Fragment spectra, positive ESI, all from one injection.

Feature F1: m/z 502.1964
155.0259 100 C8H8ClO+
156.0292 10
157.0229 19
239.1138 6 C10H15N4O3+
291.0643 8 C13H12ClN4O2+
393.1325 37 C18H22ClN4O4+ (C5H7N3 lost)
394.1357 8
395.1293 9
502.1967 10 precursor
Result: Ion formula probably C23H29ClN7O4+. (p = 0.68). Retention 185 s.

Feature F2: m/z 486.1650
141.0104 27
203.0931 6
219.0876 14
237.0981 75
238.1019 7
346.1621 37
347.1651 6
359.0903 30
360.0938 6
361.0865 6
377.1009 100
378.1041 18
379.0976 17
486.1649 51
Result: Unassigned. Retention 168 s.

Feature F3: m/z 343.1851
70.0654 18 C4H8N+
72.0811 23 C4H10N+
84.0809 10 C5H10N+
86.0965 14 C5H12N+
102.0551 6 C4H8NO2+
105.0336 4 C7H5O+
116.0708 15 C5H10NO2+
128.0708 5 C6H10NO2+
130.0867 7 C6H12NO2+
136.0761 19 C8H10NO+
181.0497 11 C9H9O4+ (C7H18N2O2 lost)
183.1132 9 C9H15N2O2+ (C7H12O4 lost)
211.1082 5 C10H15N2O3+ (C6H12O3 lost)
343.1866 100 precursor
Result: Ion formula probably C16H27N2O6+. A better scan would help confirm this. (p = 0.65). Retention 67 s.

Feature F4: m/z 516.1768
155.0259 100 C8H8ClO+
156.0292 9
157.0229 17
253.0931 4 C10H13N4O4+
389.1011 8 C18H18ClN4O4+ (C5H9N3O lost)
407.1117 22 C18H20ClN4O5+ (C5H7N3 lost)
408.1149 5
409.1086 5
516.1767 5 precursor
Result: Likely formula C23H26ClN7O5 ([M+H]+, ion C23H27ClN7O5+). (p = 0.71). Retention 185 s.
Ranked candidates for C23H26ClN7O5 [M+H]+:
  COc1ccc(CNc2nc(NC(CO)CCC(=O)O)ncc2C(=O)NCc2ncccn2)cc1Cl (0.39)
  other (0.61)

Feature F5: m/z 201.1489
57.0704 40 C4H9+ (C7H12O3 lost)
69.0703 10 C5H9+ (C6H12O3 lost)
71.0130 43 C3H3O2+ (C8H18O lost)
89.0233 100 C3H5O3+ (C8H16 lost)
95.0857 22 C7H11+ (C4H10O3 lost)
109.1014 22 C8H13+ (C3H8O3 lost)
115.9796 33
123.0807 15 C8H11O+ (C3H10O2 lost)
128.1436 12
131.9745 71
132.9699 13
149.9852 14
159.9692 31
177.9802 18
Result: Likely formula C11H20O3 ([M+H]+, ion C11H21O3+). (p = 0.73). Retention 271 s.
Ranked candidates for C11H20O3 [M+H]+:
  octyl 3-oxopropanoate, CCCCCCCCOC(=O)CC=O (0.16)
  other (0.84)

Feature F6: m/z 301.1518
70.0654 28 C4H8N+
84.0808 31 C5H10N+
110.0713 10 C5H8N3+ (C7H13NO5 lost)
116.0707 28 C5H10NO2+ (C7H11N3O3 lost)
129.1024 22 C6H13N2O+ (C6H8N2O4 lost)
132.1021 47 C6H14NO2+ (C6H7N3O3 lost)
146.9962 19
160.1333 11 C8H18NO2+ (C4H3N3O3 lost)
165.0067 100
198.9856 21
223.9436 11
225.0099 69
256.1291 12 C11H18N3O4+ (CH3NO lost)
301.1524 15 precursor
Result: Ion formula probably C12H21N4O5+. This spectrum alone may not be enough to confirm it. (p = 0.75). Retention 17 s.

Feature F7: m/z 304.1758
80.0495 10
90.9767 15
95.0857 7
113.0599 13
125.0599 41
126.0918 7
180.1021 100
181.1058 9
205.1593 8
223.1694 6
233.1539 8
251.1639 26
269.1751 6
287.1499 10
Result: Ion formula probably C14H26NO6+. Another ion of the same compound would help confirm this. Much of the strong signal is not assigned to this ion. Retention 225 s.

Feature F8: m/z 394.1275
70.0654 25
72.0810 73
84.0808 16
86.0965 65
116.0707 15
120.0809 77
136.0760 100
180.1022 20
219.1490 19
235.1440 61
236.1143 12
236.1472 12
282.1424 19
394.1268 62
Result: Formula candidates: C14H24N3O8S+ 0.73. Top candidate: [M+H]+ of C14H23N3O8S. If C14H24N3O8S+: assigned ions: 235.1440 C13H19N2O2+, 219.1490 C13H19N2O+, 180.1022 C10H14NO2+, 136.0760 C8H10NO+, 120.0809 C8H10N+, 116.0707 C5H10NO2+, 86.0965 C5H12N+, 84.0808 C5H10N+, 72.0810 C4H10N+, 70.0654 C4H8N+. Retention 158 s.

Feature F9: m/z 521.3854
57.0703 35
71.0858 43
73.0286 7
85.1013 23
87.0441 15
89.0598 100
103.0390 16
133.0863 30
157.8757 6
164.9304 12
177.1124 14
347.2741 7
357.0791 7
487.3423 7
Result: Small ions: 133.0863 C6H13O3+, 103.0390 C4H7O3+, 89.0598 C4H9O2+, 87.0441 C4H7O2+, 85.1013 C6H13+, 73.0286 C3H5O2+, 71.0858 C5H11+, 57.0703 C4H9+. Retention 359 s.

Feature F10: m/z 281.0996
91.8886 10
95.0856 7 C7H11+ (C5H7NaO6 lost)
97.0648 7 C6H9O+ (C6H9NaO5 lost)
101.0598 8 C5H9O2+ (C7H9NaO4 lost)
107.0857 10 C8H11+ (C4H7NaO6 lost)
109.1014 7 C8H13+ (C4H5NaO6 lost)
121.1012 6 C9H13+ (C3H5NaO6 lost)
123.0805 23 C8H11O+ (C4H7NaO5 lost)
125.0964 10 C8H13O+ (C4H5NaO5 lost)
137.0967 7 C9H13O+ (C3H5NaO5 lost)
167.1062 7 C10H15O2+ (C2H3NaO4 lost)
195.0633 52 C8H12NaO4+ (C4H6O2 lost)
263.1636 11
281.0996 100 precursor
Result: Ion formula probably C12H18NaO6+. (p = 0.74). Retention 226 s.
